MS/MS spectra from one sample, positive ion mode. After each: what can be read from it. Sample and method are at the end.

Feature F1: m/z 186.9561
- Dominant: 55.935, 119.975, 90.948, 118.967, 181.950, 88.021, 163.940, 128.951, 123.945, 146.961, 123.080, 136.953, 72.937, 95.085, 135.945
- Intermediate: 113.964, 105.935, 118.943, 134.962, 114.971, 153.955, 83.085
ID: Reads as inorganic or metal-containing ion. Confidence 0.80. tR 1.2 min.

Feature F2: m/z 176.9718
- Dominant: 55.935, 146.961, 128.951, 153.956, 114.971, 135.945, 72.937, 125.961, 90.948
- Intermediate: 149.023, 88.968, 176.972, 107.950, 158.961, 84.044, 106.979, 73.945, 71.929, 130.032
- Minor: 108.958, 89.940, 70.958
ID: Reads as inorganic or metal-containing ion. Confidence 0.80. tR 1.2 min.

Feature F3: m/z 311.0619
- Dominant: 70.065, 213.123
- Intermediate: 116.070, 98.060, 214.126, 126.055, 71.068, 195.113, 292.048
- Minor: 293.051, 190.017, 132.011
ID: C10H16NO8S+; most likely C10H15NO8S as [M+H]+. No structure assigned. The selected precursor is its M+1 isotope peak. Confidence 0.71. tR 1.2 min.

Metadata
Source: Mus musculus
Acquired on: Q Exactive
Study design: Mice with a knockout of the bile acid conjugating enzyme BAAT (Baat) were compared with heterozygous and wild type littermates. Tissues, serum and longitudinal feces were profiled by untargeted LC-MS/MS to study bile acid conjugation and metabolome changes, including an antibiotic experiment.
This injection: genotype: wild type; extract: 70% methanol; material: kidney
Dataset: BAAT knockout mouse metabolome
